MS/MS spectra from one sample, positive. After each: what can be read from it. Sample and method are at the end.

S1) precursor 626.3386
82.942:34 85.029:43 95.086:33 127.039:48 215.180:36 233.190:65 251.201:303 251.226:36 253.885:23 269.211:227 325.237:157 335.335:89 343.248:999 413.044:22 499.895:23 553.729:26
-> Formula candidates: C28H52NO14+ 0.80. Top candidate: [M+NH4]+ of C28H48O14. RT 5.7 min.

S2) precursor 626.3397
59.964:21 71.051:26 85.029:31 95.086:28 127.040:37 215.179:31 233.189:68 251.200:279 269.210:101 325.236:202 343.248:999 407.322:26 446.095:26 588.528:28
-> Formula candidates: C28H52NO14+ 0.55. Top candidate: [M+NH4]+ of C28H48O14. Assuming C28H52NO14+: main product ions: 343.248 C19H35O5+, 325.236 C19H33O4+, 269.210 C16H29O3+, 251.200 C16H27O2+. RT 5.6 min.

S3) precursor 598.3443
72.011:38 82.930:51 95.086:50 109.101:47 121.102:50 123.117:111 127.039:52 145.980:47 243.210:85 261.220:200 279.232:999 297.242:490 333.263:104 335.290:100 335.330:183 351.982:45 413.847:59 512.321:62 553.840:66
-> Ion formula probably C27H52NO13+. This ion alone may not settle the call. Confidence 0.84. RT 5.6 min.

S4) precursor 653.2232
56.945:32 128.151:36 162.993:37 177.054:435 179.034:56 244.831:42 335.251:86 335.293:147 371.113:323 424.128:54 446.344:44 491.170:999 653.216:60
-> Losses from the precursor: C6H10O5 to 491.170. Likely formula C32H38O13 ([M+Na]+, ion C32H38NaO13+). A better scan would help confirm this. Confidence 0.86. RT 5.9 min.
Chance of each structure for C32H38O13 [M+Na]+: CC=C1C(OC2OC(CO)C(O)C(O)C2O)OC=C(C(=O)OCCc2ccc(O)cc2)C1CC(=O)Oc1ccc(CCO)cc1 5%; CC=C1C(OC2OC(CO)C(O)C(O)C2O)OC=C(C(=O)OCCc2ccc(O)cc2)C1CC(=O)OCCc1ccc(O)cc1 5%; other 90%

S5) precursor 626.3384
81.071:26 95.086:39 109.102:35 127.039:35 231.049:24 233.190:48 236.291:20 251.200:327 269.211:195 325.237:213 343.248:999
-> Formula candidates: C28H52NO14+ 0.86. Top candidate: [M+NH4]+ of C28H48O14. Assuming C28H52NO14+: fragment formulas: 343.248 C19H35O5+, 325.237 C19H33O4+, 251.200 C16H27O2+. RT 5.7 min.

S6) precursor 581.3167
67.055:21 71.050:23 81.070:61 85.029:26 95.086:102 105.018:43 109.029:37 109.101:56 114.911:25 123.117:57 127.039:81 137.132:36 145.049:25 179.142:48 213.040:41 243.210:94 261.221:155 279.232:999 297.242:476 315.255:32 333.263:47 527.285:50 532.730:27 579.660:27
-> Fragments: 297.242 C18H33O3+, 279.232 C18H31O2+, 261.221 C18H29O+, 95.086 C7H11+. Likely formula C27H48O13 ([M+H]+, ion C27H49O13+). Confidence 0.85. RT 5.6 min.

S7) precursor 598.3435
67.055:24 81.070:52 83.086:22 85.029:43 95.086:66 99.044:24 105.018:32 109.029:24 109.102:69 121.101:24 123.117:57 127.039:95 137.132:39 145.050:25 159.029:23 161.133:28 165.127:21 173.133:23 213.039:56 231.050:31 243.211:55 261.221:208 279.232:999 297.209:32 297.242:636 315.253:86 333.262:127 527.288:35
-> Ion formula probably C27H52NO13+. This ion alone may not settle the call. Confidence 0.85. RT 5.6 min.

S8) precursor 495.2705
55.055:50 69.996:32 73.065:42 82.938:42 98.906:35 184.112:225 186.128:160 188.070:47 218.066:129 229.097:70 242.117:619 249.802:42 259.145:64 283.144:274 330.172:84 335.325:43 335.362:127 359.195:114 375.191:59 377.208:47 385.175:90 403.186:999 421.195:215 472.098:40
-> Ion formula probably C28H40NaO6+. This ion alone may not settle the call. Some main peaks are unassigned, so the spectrum may be mixed. RT 5.9 min.

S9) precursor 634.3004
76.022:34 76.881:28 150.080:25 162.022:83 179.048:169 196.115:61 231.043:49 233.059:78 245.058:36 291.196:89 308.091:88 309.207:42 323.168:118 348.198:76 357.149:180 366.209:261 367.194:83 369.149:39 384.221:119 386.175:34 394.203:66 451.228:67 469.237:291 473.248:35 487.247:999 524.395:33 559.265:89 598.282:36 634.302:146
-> Assigned ions: 487.247 C23H39N2O7S+, 366.209 C20H32NO3S+. Likely formula C28H47N3O11S ([M+H]+, ion C28H48N3O11S+). Confidence 0.81. RT 5.6 min.

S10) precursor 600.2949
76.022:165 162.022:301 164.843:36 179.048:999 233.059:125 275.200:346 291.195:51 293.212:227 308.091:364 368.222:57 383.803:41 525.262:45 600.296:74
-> Main product ions: 293.212 C18H29O3+, 275.200 C18H27O2+, 162.022 C5H8NO3S+. Ion formula probably C28H46N3O9S+. Confidence 0.64. RT 5.8 min.

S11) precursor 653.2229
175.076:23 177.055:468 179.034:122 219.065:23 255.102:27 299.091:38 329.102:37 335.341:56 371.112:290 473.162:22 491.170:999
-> Losses from the precursor: C6H10O5 to 491.170. Likely formula C32H38O13 ([M+Na]+, ion C32H38NaO13+). A better scan would help confirm this. Confidence 0.83. RT 5.9 min.
Chance of each structure for C32H38O13 [M+Na]+: CC=C1C(OC2OC(CO)C(O)C(O)C2O)OC=C(C(=O)OCCc2ccc(O)cc2)C1CC(=O)Oc1ccc(CCO)cc1 5%; CC=C1C(OC2OC(CO)C(O)C(O)C2O)OC=C(C(=O)OCCc2ccc(O)cc2)C1CC(=O)OCCc1ccc(O)cc1 5%; other 90%

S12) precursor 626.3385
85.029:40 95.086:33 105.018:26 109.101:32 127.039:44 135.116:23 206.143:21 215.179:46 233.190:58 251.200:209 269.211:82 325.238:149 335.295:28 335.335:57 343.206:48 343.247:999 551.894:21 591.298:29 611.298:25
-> Formula candidates: C28H52NO14+ 0.79. Top candidate: [M+NH4]+ of C28H48O14. Assuming C28H52NO14+: peaks explained: 343.247 C19H35O5+, 251.200 C16H27O2+. RT 5.6 min.

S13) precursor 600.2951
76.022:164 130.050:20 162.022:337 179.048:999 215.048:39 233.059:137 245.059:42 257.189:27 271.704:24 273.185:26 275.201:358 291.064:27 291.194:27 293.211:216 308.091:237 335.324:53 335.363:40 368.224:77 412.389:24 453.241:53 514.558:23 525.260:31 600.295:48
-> Peaks explained: 453.241 C23H37N2O5S+, 293.211 C18H29O3+, 275.201 C18H27O2+, 162.022 C5H8NO3S+, 76.022 C2H6NS+. Ion formula probably C28H46N3O9S+. Class: Carboxylic acids and derivatives. Confidence 0.69. RT 5.8 min.
Chance of each structure for C28H45N3O9S [M+H]+: CCC=CCC=CC(CC(=O)CCCCCCCC(=O)O)SCC(NC(=O)CCC(N)C(=O)O)C(=O)NCC(=O)O (in silico) 13%; other 87%

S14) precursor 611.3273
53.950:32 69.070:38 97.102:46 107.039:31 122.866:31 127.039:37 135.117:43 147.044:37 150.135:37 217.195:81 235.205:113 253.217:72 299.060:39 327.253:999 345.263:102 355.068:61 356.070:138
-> Ion formula probably C28H51O14+. This ion alone may not settle the call. Confidence 0.88. RT 5.5 min.

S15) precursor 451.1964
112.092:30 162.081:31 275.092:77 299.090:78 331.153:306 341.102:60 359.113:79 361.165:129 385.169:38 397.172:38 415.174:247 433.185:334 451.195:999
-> Losses from the precursor: H2O to 433.185, 2 H2O to 415.174. Main product ions: 433.185 C23H29O8+, 331.153 C19H23O5+. Likely formula C23H30O9 ([M+H]+, ion C23H31O9+). Confidence 0.88. RT 5.7 min.
Chance of each structure for C23H30O9 [M+H]+: CCCCOc1cc(C)c2c(=O)cc(CC(C)=O)oc2c1C1OC(CO)C(O)C(O)C1O 35%; other 65%

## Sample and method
Organism or sample type: Aloe vera
Acquired on: Orbitrap Fusion
Material: flower
Setting: botanical garden, adult live plants
Study: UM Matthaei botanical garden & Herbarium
Tags: Plant peptides
